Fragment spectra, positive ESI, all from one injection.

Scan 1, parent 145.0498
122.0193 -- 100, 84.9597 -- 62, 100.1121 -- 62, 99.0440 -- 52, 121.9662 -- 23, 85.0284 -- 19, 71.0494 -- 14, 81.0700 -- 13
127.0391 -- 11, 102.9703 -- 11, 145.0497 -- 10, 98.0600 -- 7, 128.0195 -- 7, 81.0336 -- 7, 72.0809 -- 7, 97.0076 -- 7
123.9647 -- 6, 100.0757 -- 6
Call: The ion is C6H9O4+. Some main peaks are unassigned, so the spectrum may be mixed. Retention 108 s.

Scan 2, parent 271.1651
271.1652 -- 100 C13H23N2O4+ precursor, 248.9002 -- 7, 144.1022 -- 5 C7H14NO2+, 136.0762 -- 4 C8H10NO+, 95.0489 -- 4 C6H7O+, 174.9003 -- 4, 192.9110 -- 4, 94.0652 -- 3 C6H8N+
266.9108 -- 3, 200.0955 -- 3, 84.9598 -- 3, 153.0914 -- 3 C9H13O2+, 198.7803 -- 3, 72.0809 -- 2 C4H10N+, 93.0675 -- 2, 128.0706 -- 2 C6H10NO2+
109.0649 -- 2 C7H9O+, 91.0057 -- 2
Call: Ion formula probably C13H23N2O4+. A better scan would help confirm this. Retention 109 s.

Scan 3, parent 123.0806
123.0806 -- 100 C8H11O+ precursor, 79.0181 -- 30 C5H3O+, 95.0855 -- 27 C7H11+, 79.0544 -- 20 C6H7+, 95.0492 -- 19 C6H7O+, 81.0700 -- 16 C6H9+, 67.0545 -- 16 C5H7+, 100.0244 -- 14
88.0231 -- 13, 96.0444 -- 12, 112.0394 -- 7, 105.0699 -- 6 C8H9+, 97.0076 -- 6, 105.0337 -- 6, 96.0889 -- 6, 70.0129 -- 5
82.0139 -- 5, 96.0808 -- 5
Call: C8H11O+; most likely C8H10O as [M+H]+. No structure assigned. Retention 110 s.

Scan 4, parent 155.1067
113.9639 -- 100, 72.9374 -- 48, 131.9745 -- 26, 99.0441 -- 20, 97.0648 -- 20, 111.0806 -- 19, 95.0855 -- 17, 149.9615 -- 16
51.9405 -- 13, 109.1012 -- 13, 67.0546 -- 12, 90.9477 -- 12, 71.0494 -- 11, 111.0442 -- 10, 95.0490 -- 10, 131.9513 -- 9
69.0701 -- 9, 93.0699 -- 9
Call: C9H15O2+; most likely C9H14O2 as [M+H]+. No structure assigned. Some main peaks are unassigned, so the spectrum may be mixed. Retention 110 s.

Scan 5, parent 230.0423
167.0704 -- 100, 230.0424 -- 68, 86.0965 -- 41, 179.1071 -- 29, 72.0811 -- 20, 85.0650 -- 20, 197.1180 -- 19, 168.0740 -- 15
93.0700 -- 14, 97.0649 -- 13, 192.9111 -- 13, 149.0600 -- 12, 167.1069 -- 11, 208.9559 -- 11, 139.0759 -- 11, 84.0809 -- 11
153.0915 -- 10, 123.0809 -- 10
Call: The ion is C10H9NNaO4+. This ion alone may not settle the call. Some main peaks are unassigned, so the spectrum may be mixed. Retention 111 s.

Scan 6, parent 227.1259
227.1254 -- 100 C10H20NaO4+ precursor, 125.0963 -- 59 C8H13O+, 123.0806 -- 23 C8H11O+, 99.0440 -- 20 C5H7O2+, 147.0807 -- 20, 151.1117 -- 18 C10H15O+, 109.1012 -- 17 C8H13+, 209.1540 -- 15
167.0706 -- 12, 71.0494 -- 11 C4H7O+, 107.0855 -- 10 C8H11+, 85.0648 -- 9 C5H9O+, 193.0864 -- 9, 69.0337 -- 9 C4H5O+, 125.0597 -- 8 C7H9O2+, 149.0962 -- 8 C10H13O+
93.0700 -- 8 C7H9+, 151.0754 -- 8
Call: Ion formula probably C10H20NaO4+. This spectrum alone may not be enough to confirm it. Retention 115 s.

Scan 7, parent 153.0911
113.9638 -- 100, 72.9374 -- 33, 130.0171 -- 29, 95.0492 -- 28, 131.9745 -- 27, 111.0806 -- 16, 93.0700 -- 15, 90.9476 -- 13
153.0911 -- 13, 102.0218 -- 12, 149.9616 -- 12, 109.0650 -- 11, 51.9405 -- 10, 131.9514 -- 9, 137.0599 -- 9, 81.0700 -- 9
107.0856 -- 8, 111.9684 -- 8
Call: C9H13O2+; most likely C9H12O2 as [M+H]+. No structure assigned. Some main peaks are unassigned, so the spectrum may be mixed. Retention 116 s.

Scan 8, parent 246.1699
132.0294 -- 100 C4H6NO4+, 86.0237 -- 36 C3H4NO2+, 124.0872 -- 19, 213.1125 -- 13, 153.0911 -- 12 C9H13O2+, 102.0550 -- 11 C4H8NO2+, 104.0343 -- 7 C3H6NO3+, 165.0913 -- 7 C10H13O2+
133.0329 -- 7, 200.1288 -- 6 C10H18NO3+, 195.1020 -- 6, 99.0805 -- 6 C6H11O+, 224.9272 -- 6, 183.1020 -- 5 C10H15O3+, 71.0858 -- 4 C5H11+, 58.0292 -- 3
86.0965 -- 3, 147.0805 -- 3
Call: Ion formula probably C12H24NO4+. Retention 116 s.
